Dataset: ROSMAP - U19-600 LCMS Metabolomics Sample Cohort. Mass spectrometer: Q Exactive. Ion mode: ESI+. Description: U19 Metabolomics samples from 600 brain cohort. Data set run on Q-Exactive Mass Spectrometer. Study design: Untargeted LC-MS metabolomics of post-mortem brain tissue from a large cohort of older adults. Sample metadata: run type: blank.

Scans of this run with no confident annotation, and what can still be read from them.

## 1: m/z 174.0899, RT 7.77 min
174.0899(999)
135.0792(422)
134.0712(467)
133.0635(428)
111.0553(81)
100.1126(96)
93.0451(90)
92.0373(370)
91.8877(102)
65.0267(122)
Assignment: Unknown.

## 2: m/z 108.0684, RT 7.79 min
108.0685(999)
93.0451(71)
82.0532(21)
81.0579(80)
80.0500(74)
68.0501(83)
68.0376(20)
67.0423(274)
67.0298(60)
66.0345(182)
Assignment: Mass differences fit HCN to 81.0579.

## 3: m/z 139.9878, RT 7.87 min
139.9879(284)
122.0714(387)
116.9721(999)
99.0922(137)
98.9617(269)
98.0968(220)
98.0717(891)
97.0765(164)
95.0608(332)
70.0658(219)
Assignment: Reads as inorganic or metal-containing ion. A better scan would help confirm this.

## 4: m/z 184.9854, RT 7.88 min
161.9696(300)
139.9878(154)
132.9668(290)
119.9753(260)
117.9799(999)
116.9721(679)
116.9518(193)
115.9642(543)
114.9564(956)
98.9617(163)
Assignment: Reads as inorganic or metal-containing ion. A better scan would help confirm this.

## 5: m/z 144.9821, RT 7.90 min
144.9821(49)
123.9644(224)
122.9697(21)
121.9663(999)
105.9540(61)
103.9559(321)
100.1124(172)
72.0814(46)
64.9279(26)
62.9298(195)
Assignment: Reads as inorganic or metal-containing ion.

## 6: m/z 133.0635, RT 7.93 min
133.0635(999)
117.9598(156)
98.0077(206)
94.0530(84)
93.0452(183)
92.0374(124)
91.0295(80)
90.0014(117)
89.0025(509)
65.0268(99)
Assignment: Unassigned.

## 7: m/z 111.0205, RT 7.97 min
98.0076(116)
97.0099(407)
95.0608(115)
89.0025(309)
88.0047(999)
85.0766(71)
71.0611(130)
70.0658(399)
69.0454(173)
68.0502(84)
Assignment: Unassigned.

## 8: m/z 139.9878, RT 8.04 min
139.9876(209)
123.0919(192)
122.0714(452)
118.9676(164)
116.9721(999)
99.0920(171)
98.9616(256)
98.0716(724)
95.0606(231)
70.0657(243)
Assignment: Reads as inorganic or metal-containing ion. A better scan would help confirm this.
